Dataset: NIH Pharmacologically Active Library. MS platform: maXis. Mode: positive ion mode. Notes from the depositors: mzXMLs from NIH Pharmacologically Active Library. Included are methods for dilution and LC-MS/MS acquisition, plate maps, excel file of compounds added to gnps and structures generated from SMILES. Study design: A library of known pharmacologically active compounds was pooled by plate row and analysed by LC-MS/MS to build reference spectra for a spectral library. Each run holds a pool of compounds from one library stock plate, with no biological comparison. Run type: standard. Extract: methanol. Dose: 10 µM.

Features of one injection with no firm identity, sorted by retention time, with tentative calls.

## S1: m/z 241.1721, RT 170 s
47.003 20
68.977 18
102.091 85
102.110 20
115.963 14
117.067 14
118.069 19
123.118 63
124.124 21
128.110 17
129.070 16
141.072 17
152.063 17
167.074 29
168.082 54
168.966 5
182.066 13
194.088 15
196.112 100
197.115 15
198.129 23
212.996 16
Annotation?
[M+H]+ of C16H20N2; best candidate, uncertain: pheniramine, CN(C)CCC(c1ccccc1)c1ccccn1.

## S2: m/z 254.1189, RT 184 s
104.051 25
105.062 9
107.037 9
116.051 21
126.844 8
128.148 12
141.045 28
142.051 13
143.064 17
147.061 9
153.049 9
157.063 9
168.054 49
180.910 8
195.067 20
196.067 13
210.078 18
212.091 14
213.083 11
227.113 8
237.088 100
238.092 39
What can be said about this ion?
Tentatively Proguanil, CC(C)NC(=N)NC(N)=Nc1ccc(Cl)cc1 or a related isomer (C11H16ClN5, [M+H]+). A better scan would help confirm this.
Assigned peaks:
104.051 C7H6N+
107.037 C3H8ClN2+
116.051 C8H6N+
141.045 C8H10Cl+
143.064 C8H12Cl+
195.067 C10H12ClN2+ (loss of CH5N3)
210.078 C10H13ClN3+ (loss of CH4N2)
237.088 C11H14ClN4+ (loss of NH3)
Candidates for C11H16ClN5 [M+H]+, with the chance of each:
Proguanil, CC(C)NC(=N)NC(N)=Nc1ccc(Cl)cc1, p=31%
other, p=69%

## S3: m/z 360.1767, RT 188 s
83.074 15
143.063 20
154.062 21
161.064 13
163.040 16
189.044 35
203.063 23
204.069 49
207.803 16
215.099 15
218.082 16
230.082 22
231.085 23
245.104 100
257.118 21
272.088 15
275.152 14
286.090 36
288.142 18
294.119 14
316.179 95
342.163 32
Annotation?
[M+H]+ of C19H22FN3O3; best candidate, uncertain: Enrofloxacin, CCN1CCN(c2cc3c(cc2F)c(=O)c(C(=O)O)cn3C2CC2)CC1.
Assigned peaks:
143.063 C6H8FN2O+
203.063 C11H8FN2O+
215.099 C13H12FN2+
218.082 C12H12NO3+
230.082 C13H12NO3+
257.118 C16H17O3+
288.142 C17H19FNO2+ (loss of C2H4N2O)
316.179 C18H23FN3O+ (loss of CO2)
342.163 C19H21FN3O2+ (loss of H2O)

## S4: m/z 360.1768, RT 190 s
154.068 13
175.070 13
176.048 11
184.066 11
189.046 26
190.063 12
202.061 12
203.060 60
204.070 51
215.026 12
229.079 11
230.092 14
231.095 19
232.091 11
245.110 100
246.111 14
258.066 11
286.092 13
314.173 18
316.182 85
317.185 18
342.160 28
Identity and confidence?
[M+H]+ of C19H22FN3O3; best candidate, uncertain: Enrofloxacin, CCN1CCN(c2cc3c(cc2F)c(=O)c(C(=O)O)cn3C2CC2)CC1.
Assigned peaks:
203.060 C11H8FN2O+
229.079 C13H10FN2O+
245.110 C14H14FN2O+
258.066 C13H9FN3O2+
316.182 C18H23FN3O+ (loss of CO2)
342.160 C19H21FN3O2+ (loss of H2O)
Candidates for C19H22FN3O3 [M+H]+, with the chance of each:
Enrofloxacin, CCN1CCN(c2cc3c(cc2F)c(=O)c(C(=O)O)cn3C2CC2)CC1, p=58%
Grepafloxacin, Cc1c(F)c(N2CCNC(C)C2)cc2c1c(=O)c(C(=O)O)cn2C1CC1, p=10%
other, p=32%

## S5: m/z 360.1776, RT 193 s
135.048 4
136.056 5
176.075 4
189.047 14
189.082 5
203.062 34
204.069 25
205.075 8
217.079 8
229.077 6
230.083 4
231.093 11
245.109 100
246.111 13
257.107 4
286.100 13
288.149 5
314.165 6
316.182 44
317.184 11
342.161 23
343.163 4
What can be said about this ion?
[M+H]+ of C19H22FN3O3; best candidate, uncertain: Enrofloxacin, CCN1CCN(c2cc3c(cc2F)c(=O)c(C(=O)O)cn3C2CC2)CC1. Class: Quinolines and derivatives.
Assigned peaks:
136.056 C8H7FN+
189.047 C10H6FN2O+
189.082 C11H10FN2+
203.062 C11H8FN2O+
286.100 C15H13FN3O2+ (loss of C4H10O)
314.165 C18H21FN3O+ (loss of CH2O2)
316.182 C18H23FN3O+ (loss of CO2)
342.161 C19H21FN3O2+ (loss of H2O)
Candidates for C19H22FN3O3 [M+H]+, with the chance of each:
Enrofloxacin, CCN1CCN(c2cc3c(cc2F)c(=O)c(C(=O)O)cn3C2CC2)CC1, p=58%
Grepafloxacin, Cc1c(F)c(N2CCNC(C)C2)cc2c1c(=O)c(C(=O)O)cn2C1CC1, p=22%
CCN1CCN(c2cc3c(c(C(=O)O)c2F)c(=O)ccn3C2CC2)CC1, p=4%
other, p=16%

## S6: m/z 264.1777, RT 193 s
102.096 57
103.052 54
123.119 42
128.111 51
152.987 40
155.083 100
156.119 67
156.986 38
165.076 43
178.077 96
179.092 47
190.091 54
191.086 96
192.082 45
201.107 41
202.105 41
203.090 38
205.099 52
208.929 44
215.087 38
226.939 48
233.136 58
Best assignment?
Ion formula probably C19H22N+. This ion alone may not settle the call. Much of the strong signal is not assigned to this ion.

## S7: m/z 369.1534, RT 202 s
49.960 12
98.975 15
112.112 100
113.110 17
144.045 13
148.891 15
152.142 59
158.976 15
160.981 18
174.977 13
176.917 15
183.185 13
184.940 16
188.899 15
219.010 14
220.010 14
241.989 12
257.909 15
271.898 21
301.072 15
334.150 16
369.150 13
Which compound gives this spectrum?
[M+H]+ of C19H26Cl2N2O; best candidate, uncertain: CN(C(=O)Cc1ccc(Cl)c(Cl)c1)C1CCCCC1N1CCCC1.
Assigned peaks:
112.112 C7H14N+
144.045 C9H6NO+
152.142 C10H18N+
158.976 C7H5Cl2+
183.185 C11H23N2+
219.010 C8H9Cl2N2O+
369.150 C19H27Cl2N2O+ precursor
Candidates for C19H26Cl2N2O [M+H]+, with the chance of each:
CN(C(=O)Cc1ccc(Cl)c(Cl)c1)C1CCCCC1N1CCCC1, p=58%
other, p=42%

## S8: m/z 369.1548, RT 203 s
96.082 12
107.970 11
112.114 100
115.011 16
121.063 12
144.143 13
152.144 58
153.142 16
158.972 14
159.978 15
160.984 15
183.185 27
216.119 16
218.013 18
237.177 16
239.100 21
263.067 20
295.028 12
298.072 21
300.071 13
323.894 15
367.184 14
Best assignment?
Ion formula probably C19H27Cl2N2O+. Much of the strong signal is not assigned to this ion.

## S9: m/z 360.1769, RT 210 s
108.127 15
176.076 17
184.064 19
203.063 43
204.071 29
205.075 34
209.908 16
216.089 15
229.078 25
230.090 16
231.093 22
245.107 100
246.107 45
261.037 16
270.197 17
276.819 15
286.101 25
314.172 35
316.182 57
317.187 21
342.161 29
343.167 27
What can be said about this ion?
[M+H]+ of C19H22FN3O3; best candidate, uncertain: Enrofloxacin, CCN1CCN(c2cc3c(cc2F)c(=O)c(C(=O)O)cn3C2CC2)CC1.
Assigned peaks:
203.063 C11H8FN2O+
205.075 C11H10FN2O+
286.101 C15H13FN3O2+ (loss of C4H10O)
316.182 C18H23FN3O+ (loss of CO2)
342.161 C19H21FN3O2+ (loss of H2O)
Candidates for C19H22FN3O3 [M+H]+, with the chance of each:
Enrofloxacin, CCN1CCN(c2cc3c(cc2F)c(=O)c(C(=O)O)cn3C2CC2)CC1, p=58%
other, p=42%

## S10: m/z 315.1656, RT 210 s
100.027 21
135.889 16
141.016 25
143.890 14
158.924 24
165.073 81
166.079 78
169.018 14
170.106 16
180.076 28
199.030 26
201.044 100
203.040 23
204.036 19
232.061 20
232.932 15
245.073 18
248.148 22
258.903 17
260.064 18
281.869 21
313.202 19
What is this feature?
Tentatively Homochlorcyclizine, CN1CCCN(C(c2ccccc2)c2ccc(Cl)cc2)CC1 or a related isomer (C19H23ClN2, [M+H]+). Much of the strong signal is not assigned to this ion.

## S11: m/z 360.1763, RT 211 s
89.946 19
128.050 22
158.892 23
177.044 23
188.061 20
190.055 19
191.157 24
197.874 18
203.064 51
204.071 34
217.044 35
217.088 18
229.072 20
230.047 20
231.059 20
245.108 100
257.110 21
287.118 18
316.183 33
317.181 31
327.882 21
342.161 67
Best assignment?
[M+H]+ of C19H22FN3O3; best candidate, uncertain: Enrofloxacin, CCN1CCN(c2cc3c(cc2F)c(=O)c(C(=O)O)cn3C2CC2)CC1.
Assigned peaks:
188.061 C10H7FN3+
231.059 C17H8F+
257.110 C15H14FN2O+
287.118 C16H16FN2O2+ (loss of C3H7NO)
316.183 C18H23FN3O+ (loss of CO2)
342.161 C19H21FN3O2+ (loss of H2O)
Candidates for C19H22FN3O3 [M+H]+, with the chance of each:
Enrofloxacin, CCN1CCN(c2cc3c(cc2F)c(=O)c(C(=O)O)cn3C2CC2)CC1, p=58%
Grepafloxacin, Cc1c(F)c(N2CCNC(C)C2)cc2c1c(=O)c(C(=O)O)cn2C1CC1, p=5%
other, p=37%

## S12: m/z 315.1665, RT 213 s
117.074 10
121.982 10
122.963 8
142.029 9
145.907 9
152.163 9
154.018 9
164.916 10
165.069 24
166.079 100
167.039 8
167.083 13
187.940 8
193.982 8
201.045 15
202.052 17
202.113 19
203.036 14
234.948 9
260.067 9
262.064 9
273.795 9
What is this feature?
Tentatively Homochlorcyclizine, CN1CCCN(C(c2ccccc2)c2ccc(Cl)cc2)CC1 or a related isomer (C19H23ClN2, [M+H]+).
Assigned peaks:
165.069 C13H9+
201.045 C13H10Cl+
203.036 C11H8ClN2+
Candidates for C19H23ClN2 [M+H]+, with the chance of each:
Homochlorcyclizine, CN1CCCN(C(c2ccccc2)c2ccc(Cl)cc2)CC1, p=38%
other, p=62%

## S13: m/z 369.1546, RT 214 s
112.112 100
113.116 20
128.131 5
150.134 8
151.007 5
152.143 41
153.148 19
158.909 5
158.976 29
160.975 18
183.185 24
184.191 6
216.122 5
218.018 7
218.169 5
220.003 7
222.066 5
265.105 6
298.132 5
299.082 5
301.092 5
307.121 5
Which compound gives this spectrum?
[M+H]+ of C19H26Cl2N2O; best candidate, uncertain: CN(C(=O)Cc1ccc(Cl)c(Cl)c1)C1CCCCC1N1CCCC1.
Assigned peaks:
112.112 C7H14N+
152.143 C10H18N+
158.976 C7H5Cl2+
183.185 C11H23N2+
222.066 C12H13ClNO+
Candidates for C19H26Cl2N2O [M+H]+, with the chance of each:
CN(C(=O)Cc1ccc(Cl)c(Cl)c1)C1CCCCC1N1CCCC1, p=58%
other, p=42%

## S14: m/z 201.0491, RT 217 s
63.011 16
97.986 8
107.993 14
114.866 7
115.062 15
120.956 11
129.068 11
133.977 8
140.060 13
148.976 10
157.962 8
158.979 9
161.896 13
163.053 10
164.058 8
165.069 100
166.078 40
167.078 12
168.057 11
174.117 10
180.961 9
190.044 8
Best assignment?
The ion is C13H10Cl+. A better scan would help confirm this.
Assigned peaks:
129.068 C10H9+ (loss of C3HCl)
165.069 C13H9+ (loss of HCl)
Candidates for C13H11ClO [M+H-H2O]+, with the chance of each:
4-Chlorobenzhydrol, OC(c1ccccc1)c1ccc(Cl)cc1, p=33%
(2-chlorophenyl)(phenyl)methanol, OC(c1ccccc1)c1ccccc1Cl, p=18%
other, p=49%

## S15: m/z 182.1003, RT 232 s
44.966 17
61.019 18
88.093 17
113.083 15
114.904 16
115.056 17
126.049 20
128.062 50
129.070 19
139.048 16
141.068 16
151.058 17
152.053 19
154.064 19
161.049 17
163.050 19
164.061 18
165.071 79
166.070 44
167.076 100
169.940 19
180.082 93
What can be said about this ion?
Ion formula probably C10H16NS+. Much of the strong signal is not assigned to this ion.

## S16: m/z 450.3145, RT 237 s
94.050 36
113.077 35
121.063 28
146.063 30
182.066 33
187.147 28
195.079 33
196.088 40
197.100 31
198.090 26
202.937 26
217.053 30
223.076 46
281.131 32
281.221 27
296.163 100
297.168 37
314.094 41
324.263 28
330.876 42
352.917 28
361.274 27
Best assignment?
[M+H]+ of C28H39N3O2; best candidate, uncertain: Snc 80, C=CCN1CC(C)N(C(c2ccc(C(=O)N(CC)CC)cc2)c2cccc(OC)c2)CC1C.
Assigned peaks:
187.147 C14H19+
195.079 C14H11O+
198.090 C13H12NO+
223.076 C15H11O2+
281.221 C16H29N2O2+
296.163 C19H22NO2+
324.263 C18H34N3O2+
Candidates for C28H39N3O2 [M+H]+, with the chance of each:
Snc 80, C=CCN1CC(C)N(C(c2ccc(C(=O)N(CC)CC)cc2)c2cccc(OC)c2)CC1C, p=58%
other, p=42%

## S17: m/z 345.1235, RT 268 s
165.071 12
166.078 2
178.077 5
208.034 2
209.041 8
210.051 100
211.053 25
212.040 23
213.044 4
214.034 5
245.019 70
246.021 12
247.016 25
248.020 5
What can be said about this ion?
Ion formula probably C19H18N2NaO3+. This ion alone may not settle the call.
Assigned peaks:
165.071 C13H9+
210.051 C11H9NNaO2+

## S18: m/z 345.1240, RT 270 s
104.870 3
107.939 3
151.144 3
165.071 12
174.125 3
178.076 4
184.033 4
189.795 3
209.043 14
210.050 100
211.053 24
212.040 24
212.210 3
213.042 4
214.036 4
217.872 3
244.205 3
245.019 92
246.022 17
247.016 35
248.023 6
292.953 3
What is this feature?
[M+Na]+ of C19H18N2O3; best candidate, uncertain: Tyrphostin ag 555, N#CC(=Cc1ccc(O)c(O)c1)C(=O)NCCCc1ccccc1. This ion alone may not settle the call.
Assigned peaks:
165.071 C13H9+
210.050 C11H9NNaO2+

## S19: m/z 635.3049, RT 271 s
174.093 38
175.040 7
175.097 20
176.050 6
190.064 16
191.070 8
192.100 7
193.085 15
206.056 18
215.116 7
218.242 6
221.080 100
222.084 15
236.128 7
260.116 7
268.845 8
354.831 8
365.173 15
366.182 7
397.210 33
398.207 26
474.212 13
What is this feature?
[M+H]+ of C35H42N2O9; best candidate, uncertain: rescinnamine, COC(=O)C1C2CC3c4[nH]c5cc(OC)ccc5c4CCN3CC2CC(OC(=O)C=Cc2cc(OC)c(OC)c(OC)c2)C1OC.
Assigned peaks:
174.093 C11H12NO+
175.040 C10H7O3+
175.097 C8H15O4+
190.064 C14H8N+
192.100 C11H14NO2+
193.085 C11H13O3+
215.116 C13H15N2O+
221.080 C12H13O4+
236.128 C13H18NO3+
366.182 C26H24NO+
474.212 C25H32NO8+

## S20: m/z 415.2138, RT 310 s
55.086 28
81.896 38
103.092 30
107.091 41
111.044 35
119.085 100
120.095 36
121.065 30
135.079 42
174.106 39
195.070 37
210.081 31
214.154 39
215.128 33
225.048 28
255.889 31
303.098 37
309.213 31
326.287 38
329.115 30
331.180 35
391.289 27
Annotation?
The ion is C24H31O6+. A better scan would help confirm this. Much of the strong signal is not assigned to this ion.

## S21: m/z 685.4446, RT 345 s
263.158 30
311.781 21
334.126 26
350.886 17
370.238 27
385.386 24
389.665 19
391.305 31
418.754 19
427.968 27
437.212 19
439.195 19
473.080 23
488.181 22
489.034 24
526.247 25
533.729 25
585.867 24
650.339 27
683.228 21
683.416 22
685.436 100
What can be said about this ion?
Ion formula probably C42H63NaO4P+. This ion alone may not settle the call. Much of the strong signal is not assigned to this ion.

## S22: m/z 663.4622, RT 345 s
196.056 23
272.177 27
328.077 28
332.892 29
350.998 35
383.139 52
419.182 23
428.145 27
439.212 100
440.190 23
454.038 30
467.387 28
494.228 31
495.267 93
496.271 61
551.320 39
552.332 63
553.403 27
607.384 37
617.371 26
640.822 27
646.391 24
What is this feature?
Ion formula probably C42H64O4P+. A better scan would help confirm this.
